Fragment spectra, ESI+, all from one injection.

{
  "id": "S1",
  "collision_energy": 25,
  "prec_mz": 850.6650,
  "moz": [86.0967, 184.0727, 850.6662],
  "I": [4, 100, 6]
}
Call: Probably PC O-42:5, C50H92NO7P, as [M+H]+. Estimated probability 0.89. Retention time: 12.8 min.
Peak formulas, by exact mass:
  m/z 184.0727 C5H15NO4P+
  m/z 850.6662 C50H93NO7P+ precursor

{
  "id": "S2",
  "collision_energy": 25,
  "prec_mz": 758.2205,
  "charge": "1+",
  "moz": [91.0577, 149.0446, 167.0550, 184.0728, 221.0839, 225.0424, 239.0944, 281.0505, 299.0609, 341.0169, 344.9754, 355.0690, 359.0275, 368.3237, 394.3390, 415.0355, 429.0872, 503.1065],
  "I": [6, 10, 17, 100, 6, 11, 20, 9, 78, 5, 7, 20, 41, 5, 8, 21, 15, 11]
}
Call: Likely siloxane background ion. Estimated probability 0.95. Retention time: 12.7 min.

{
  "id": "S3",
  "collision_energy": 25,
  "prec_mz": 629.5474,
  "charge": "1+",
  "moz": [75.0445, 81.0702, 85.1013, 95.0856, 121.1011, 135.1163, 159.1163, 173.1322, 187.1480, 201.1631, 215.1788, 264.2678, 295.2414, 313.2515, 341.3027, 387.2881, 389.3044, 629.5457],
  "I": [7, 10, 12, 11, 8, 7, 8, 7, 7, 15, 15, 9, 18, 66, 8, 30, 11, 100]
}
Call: Fragments with one fitting formula: 173.1322 C13H17+, 121.1011 C9H13+, 95.0856 C7H11+, 85.1013 C6H13+, 81.0702 C6H9+, 75.0445 C3H7O2+. Retention time: 12.7 min.

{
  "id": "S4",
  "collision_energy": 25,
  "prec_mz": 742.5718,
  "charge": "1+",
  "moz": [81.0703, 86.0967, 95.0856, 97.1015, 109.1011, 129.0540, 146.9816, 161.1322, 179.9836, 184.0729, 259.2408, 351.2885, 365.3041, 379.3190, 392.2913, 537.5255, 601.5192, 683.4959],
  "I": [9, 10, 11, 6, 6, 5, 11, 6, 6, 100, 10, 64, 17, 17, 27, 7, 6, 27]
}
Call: Ion formula probably C42H81NO7P+. Estimated probability 0.86. Retention time: 12.6 min.
Peak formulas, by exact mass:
  m/z 81.0703 C6H9+
  m/z 86.0967 C5H12N+
  m/z 95.0856 C7H11+
  m/z 97.1015 C7H13+
  m/z 109.1011 C8H13+
  m/z 129.0540 C6H9O3+
  m/z 161.1322 C12H17+
  m/z 184.0729 C5H15NO4P+
  m/z 351.2885 C22H39O3+
  m/z 365.3041 C23H41O3+
  m/z 392.2913 C20H43NO4P+
  m/z 537.5255 C35H69O3+
  m/z 601.5192 C39H69O4+

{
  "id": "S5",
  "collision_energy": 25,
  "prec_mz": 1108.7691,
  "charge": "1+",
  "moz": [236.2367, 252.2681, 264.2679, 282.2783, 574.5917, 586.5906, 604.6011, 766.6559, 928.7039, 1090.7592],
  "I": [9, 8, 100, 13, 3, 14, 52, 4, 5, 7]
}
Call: C58H110NO18+; most likely C58H109NO18 as [M+H]+. No structure assigned. Class: Sphingolipids. Estimated probability 0.99. Retention time: 12.5 min.
Possible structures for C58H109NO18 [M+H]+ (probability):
  CCCCCCCCCCCCCC=CC(O)C(COC1OC(CO)C(OC2OC(CO)C(OC3OC(CO)C(O)C(O)C3O)C(O)C2O)C(O)C1O)NC(=O)CCCCCCCCCCCCCCCCCCCCC (0.29)
  CCCCCCCCCCCCCC=CC(O)C(COC1OC(COC2OC(CO)C(OC3OC(CO)C(O)C(O)C3O)C(O)C2O)C(O)C(O)C1O)NC(=O)CCCCCCCCCCCCCCCCCCCCC (0.10)
  iGb3Cer d18:1/22:0, CCCCCCCCCCCCCC=CC(O)C(COC1OC(CO)C(OC2OC(CO)C(O)C(OC3OC(CO)C(O)C(O)C3O)C2O)C(O)C1O)NC(=O)CCCCCCCCCCCCCCCCCCCCC (0.06)
  other (0.55)
Peak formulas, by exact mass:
  m/z 236.2367 C16H30N+
  m/z 252.2681 C17H34N+
  m/z 264.2679 C18H34N+
  m/z 282.2783 C18H36NO+
  m/z 1090.7592 C58H108NO17+ (loss of H2O)

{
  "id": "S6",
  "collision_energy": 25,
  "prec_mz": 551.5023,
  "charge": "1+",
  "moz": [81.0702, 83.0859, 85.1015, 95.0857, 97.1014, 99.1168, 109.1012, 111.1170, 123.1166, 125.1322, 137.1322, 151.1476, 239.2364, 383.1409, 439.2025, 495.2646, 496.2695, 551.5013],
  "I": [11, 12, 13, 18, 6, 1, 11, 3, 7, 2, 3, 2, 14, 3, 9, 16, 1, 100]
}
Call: The ion is C35H67O4+. Class: Glycerolipids. Estimated probability 1.00. Retention time: 12.7 min.
Peak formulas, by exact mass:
  m/z 81.0702 C6H9+
  m/z 83.0859 C6H11+
  m/z 85.1015 C6H13+
  m/z 95.0857 C7H11+
  m/z 97.1014 C7H13+
  m/z 99.1168 C7H15+
  m/z 109.1012 C8H13+
  m/z 111.1170 C8H15+
  m/z 123.1166 C9H15+
  m/z 125.1322 C9H17+
  m/z 137.1322 C10H17+
  m/z 151.1476 C11H19+
  m/z 239.2364 C16H31O+
  m/z 551.5013 C35H67O4+ precursor

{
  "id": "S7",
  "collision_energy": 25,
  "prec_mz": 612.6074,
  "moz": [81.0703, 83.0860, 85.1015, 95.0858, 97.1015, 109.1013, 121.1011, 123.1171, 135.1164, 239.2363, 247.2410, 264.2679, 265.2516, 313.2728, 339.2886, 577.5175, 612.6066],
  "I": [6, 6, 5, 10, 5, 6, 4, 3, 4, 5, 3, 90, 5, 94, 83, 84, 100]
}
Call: Fragments with one fitting formula: 109.1013 C8H13+, 97.1015 C7H13+, 95.0858 C7H11+, 85.1015 C6H13+, 83.0860 C6H11+, 81.0703 C6H9+. The spectrum may be mixed. Retention time: 12.8 min.

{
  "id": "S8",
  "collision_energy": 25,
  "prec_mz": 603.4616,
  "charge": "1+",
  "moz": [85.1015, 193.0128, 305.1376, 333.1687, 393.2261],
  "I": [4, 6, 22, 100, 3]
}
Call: Tentatively 1-O,4-O-didecyl 2-O-octyl benzene-1,2,4-tricarboxylate, CCCCCCCCCCOC(=O)c1ccc(C(=O)OCCCCCCCCCC)c(C(=O)OCCCCCCCC)c1 or a related isomer (C37H62O6, [M+H]+). Estimated probability 0.53. Retention time: 12.7 min.
Possible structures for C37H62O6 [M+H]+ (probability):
  1-O,2-O-didecyl 4-O-octyl benzene-1,2,4-tricarboxylate, CCCCCCCCCCOC(=O)c1ccc(C(=O)OCCCCCCCC)cc1C(=O)OCCCCCCCCCC (0.18)
  2-O,4-O-didecyl 1-O-octyl benzene-1,2,4-tricarboxylate, CCCCCCCCCCOC(=O)c1ccc(C(=O)OCCCCCCCC)c(C(=O)OCCCCCCCCCC)c1 (0.09)
  1-O,4-O-didecyl 2-O-octyl benzene-1,2,4-tricarboxylate, CCCCCCCCCCOC(=O)c1ccc(C(=O)OCCCCCCCCCC)c(C(=O)OCCCCCCCC)c1 (0.09)
  other (0.64)
Peak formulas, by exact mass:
  m/z 85.1015 C6H13+
  m/z 193.0128 C9H5O5+
  m/z 305.1376 C17H21O5+
  m/z 333.1687 C19H25O5+

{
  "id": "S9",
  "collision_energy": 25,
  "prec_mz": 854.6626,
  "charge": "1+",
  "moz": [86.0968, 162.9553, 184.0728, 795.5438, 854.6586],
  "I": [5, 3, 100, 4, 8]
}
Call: Ion formula probably C49H93NO8P+. Estimated probability 0.85. Retention time: 12.7 min.
Peak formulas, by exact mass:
  m/z 86.0968 C5H12N+
  m/z 184.0728 C5H15NO4P+
  m/z 854.6586 C49H93NO8P+ precursor

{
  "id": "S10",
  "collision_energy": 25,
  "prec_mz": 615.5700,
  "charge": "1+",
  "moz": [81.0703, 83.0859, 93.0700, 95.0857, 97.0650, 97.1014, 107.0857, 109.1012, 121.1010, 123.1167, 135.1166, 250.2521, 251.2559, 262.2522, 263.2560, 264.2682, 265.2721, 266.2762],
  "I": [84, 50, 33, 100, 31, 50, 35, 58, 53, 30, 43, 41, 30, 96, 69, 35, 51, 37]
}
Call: Ion formula probably C41H75O3+. Estimated probability 0.52. Retention time: 12.7 min.
Possible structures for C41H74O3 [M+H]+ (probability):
  CCCCCC=CCC=CCCCCCCCCC1(CCCCCCCCC=CCC=CCCCCC)OCC(CCO)O1 (0.41)
  other (0.59)
Peak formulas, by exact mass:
  m/z 81.0703 C6H9+
  m/z 83.0859 C6H11+
  m/z 93.0700 C7H9+
  m/z 95.0857 C7H11+
  m/z 97.0650 C6H9O+
  m/z 97.1014 C7H13+
  m/z 107.0857 C8H11+
  m/z 109.1012 C8H13+
  m/z 121.1010 C9H13+
  m/z 123.1167 C9H15+
  m/z 135.1166 C10H15+

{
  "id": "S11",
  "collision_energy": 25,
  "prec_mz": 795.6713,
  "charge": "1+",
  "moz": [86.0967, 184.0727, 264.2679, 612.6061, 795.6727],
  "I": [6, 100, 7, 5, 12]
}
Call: Tentatively the lipid SM 42:2;O2 (C47H93N2O6P, [M+H-H2O]+). This ion alone may not settle the call. Estimated probability 0.57. Retention time: 12.8 min.
Peak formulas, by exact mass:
  m/z 86.0967 C5H12N+
  m/z 184.0727 C5H15NO4P+
  m/z 264.2679 C18H34N+
  m/z 795.6727 C47H92N2O5P+ precursor

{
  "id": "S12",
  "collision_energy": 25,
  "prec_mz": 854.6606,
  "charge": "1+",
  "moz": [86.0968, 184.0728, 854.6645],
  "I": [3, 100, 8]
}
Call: Ion formula probably C49H93NO8P+. Estimated probability 0.85. Retention time: 12.5 min.
Peak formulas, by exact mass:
  m/z 184.0728 C5H15NO4P+
  m/z 854.6645 C49H93NO8P+ precursor

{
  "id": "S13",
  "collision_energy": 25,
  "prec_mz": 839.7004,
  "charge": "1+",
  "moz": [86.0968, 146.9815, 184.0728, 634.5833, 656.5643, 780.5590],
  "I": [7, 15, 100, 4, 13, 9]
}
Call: C49H96N2O6P+; most likely C49H95N2O6P as [M+H]+. No structure assigned. Estimated probability 0.82. Retention time: 12.8 min.
Peak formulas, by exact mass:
  m/z 86.0968 C5H12N+
  m/z 184.0728 C5H15NO4P+

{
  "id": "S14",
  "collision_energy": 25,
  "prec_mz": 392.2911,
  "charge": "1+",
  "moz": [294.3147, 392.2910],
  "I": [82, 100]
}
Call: Ion formula probably C20H43NO4P+. May be an in-source fragment. Estimated probability 0.86. Retention time: 12.5 min.
Peak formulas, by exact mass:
  m/z 294.3147 C20H40N+ (loss of H3PO4)
  m/z 392.2910 C20H43NO4P+ precursor

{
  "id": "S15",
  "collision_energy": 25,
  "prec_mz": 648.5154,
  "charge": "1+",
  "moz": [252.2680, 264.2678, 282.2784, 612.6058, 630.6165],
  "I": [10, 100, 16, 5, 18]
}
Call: Ion formula probably C39H70NO6+. A better scan would help confirm this. Estimated probability 0.61. Retention time: 12.7 min.
Peak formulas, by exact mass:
  m/z 252.2680 C17H34N+
  m/z 264.2678 C18H34N+
  m/z 282.2784 C18H36NO+

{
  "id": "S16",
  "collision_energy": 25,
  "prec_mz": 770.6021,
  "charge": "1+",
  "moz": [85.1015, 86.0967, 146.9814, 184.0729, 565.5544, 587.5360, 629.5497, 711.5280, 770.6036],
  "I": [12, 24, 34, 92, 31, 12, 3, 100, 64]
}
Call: Ion formula probably C42H86NNaO7P+. This ion alone may not settle the call. Estimated probability 0.80. Retention time: 12.5 min.
Peak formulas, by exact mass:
  m/z 85.1015 C6H13+
  m/z 86.0967 C5H12N+
  m/z 146.9814 C2H5NaO4P+
  m/z 565.5544 C37H73O3+
  m/z 587.5360 C37H72NaO3+
  m/z 711.5280 C39H77NaO7P+ (loss of C3H9N)
  m/z 770.6036 C42H86NNaO7P+ precursor

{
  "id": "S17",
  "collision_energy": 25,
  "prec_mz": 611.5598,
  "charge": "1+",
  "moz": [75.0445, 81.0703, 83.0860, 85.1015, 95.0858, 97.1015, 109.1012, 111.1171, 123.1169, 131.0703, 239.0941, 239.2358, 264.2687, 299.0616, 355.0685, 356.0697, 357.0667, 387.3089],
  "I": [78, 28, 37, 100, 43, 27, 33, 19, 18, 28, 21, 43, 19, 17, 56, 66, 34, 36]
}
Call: Ion formula probably C38H75O5+. Retention time: 12.7 min.
Peak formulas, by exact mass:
  m/z 75.0445 C3H7O2+
  m/z 81.0703 C6H9+
  m/z 83.0860 C6H11+
  m/z 85.1015 C6H13+
  m/z 95.0858 C7H11+
  m/z 97.1015 C7H13+
  m/z 109.1012 C8H13+
  m/z 111.1171 C8H15+
  m/z 123.1169 C9H15+
  m/z 131.0703 C6H11O3+

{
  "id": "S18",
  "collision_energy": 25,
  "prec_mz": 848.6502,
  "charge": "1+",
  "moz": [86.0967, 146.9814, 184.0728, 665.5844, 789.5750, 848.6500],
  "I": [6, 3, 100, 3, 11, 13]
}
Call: C50H91NO7P+; most likely C50H90NO7P as [M+H]+. No structure assigned. A better scan would help confirm this. Estimated probability 0.75. Retention time: 12.6 min.
Peak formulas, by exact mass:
  m/z 86.0967 C5H12N+
  m/z 184.0728 C5H15NO4P+
  m/z 848.6500 C50H91NO7P+ precursor

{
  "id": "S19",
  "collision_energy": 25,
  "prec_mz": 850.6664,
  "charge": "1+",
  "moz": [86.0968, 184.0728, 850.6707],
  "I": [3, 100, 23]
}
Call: Probably PC O-42:5, C50H92NO7P, as [M+H]+. Estimated probability 0.89. Retention time: 12.6 min.
Peak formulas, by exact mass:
  m/z 184.0728 C5H15NO4P+
  m/z 850.6707 C50H93NO7P+ precursor

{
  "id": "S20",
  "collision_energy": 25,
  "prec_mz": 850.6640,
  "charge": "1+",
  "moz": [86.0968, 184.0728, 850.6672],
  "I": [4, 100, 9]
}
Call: Probably PC O-42:5, C50H92NO7P, as [M+H]+. Estimated probability 0.89. Retention time: 12.7 min.
Peak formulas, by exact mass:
  m/z 184.0728 C5H15NO4P+
  m/z 850.6672 C50H93NO7P+ precursor

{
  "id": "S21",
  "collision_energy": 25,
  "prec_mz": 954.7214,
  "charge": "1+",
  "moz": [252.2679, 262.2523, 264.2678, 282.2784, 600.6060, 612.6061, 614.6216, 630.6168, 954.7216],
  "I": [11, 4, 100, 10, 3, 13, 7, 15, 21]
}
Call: Tentatively the lipid Hex2Cer 42:2;O2 (C54H101NO13, [M+H-H2O]+). Estimated probability 0.60. Retention time: 12.6 min.
Peak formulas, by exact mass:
  m/z 252.2679 C17H34N+
  m/z 262.2523 C18H32N+
  m/z 264.2678 C18H34N+
  m/z 282.2784 C18H36NO+
  m/z 614.6216 C42H80NO+
  m/z 630.6168 C42H80NO2+
  m/z 954.7216 C54H100NO12+ precursor

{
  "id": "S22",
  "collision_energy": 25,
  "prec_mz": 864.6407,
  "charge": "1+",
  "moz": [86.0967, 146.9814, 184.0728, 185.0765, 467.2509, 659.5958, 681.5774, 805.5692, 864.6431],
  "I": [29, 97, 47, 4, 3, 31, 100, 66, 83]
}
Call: C48H92NNaO8P+; most likely C48H92NO8P as [M+Na]+. No structure assigned. Estimated probability 0.87. Retention time: 12.8 min.
Peak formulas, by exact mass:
  m/z 86.0967 C5H12N+
  m/z 146.9814 C2H5NaO4P+
  m/z 864.6431 C48H92NNaO8P+ precursor

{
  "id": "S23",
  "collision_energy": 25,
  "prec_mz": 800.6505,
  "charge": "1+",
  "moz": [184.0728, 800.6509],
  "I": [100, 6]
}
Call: Probably PC O-38:2, C46H90NO7P, as [M+H]+. Estimated probability 0.89. Retention time: 12.7 min.
Peak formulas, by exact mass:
  m/z 184.0728 C5H15NO4P+
  m/z 800.6509 C46H91NO7P+ precursor

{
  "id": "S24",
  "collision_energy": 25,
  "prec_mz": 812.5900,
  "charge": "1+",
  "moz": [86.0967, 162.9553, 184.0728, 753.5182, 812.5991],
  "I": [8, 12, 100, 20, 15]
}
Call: Probably PC O-36:1, C44H88NO7P, as [M+K]+. This ion alone may not settle the call. Estimated probability 0.89. Retention time: 12.5 min.
Peak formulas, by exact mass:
  m/z 86.0967 C5H12N+
  m/z 162.9553 C2H5KO4P+
  m/z 753.5182 C41H79KO7P+ (loss of C3H9N)
  m/z 812.5991 C44H88KNO7P+ precursor

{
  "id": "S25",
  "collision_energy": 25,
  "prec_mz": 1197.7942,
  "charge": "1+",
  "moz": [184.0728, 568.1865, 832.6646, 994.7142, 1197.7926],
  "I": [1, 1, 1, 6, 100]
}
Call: Tentatively CCCCCCCCC=CCCCCCCCCCCCCCC(=O)NC(COC1OC(CO)C(OC2OC(CO)C(O)C(OC3OC(CO)C(O)C(O)C3NC(C)=O)C2O)C(O)C1O)C(O)C=CCCCCCCCCCCCCC or a related isomer (C62H114N2O18, [M+Na]+). Estimated probability 0.52. Retention time: 12.6 min.
Peak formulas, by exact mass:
  m/z 184.0728 C10H11NNaO+
  m/z 1197.7926 C62H114N2NaO18+ precursor

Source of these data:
Organism or sample type: Homo sapiens
MS platform: ABI Sciex 6600 TripleTOF
Run details: strain: PLC/PRF/5 (PLC) hepatocellular carcinoma cell line; material: Cultured cells; genotype: circLARP2 knockout; chromatography: HILIC; ACQUITY UPLC BEH Amide (100 x 2.1mm,1.7um)
Dataset: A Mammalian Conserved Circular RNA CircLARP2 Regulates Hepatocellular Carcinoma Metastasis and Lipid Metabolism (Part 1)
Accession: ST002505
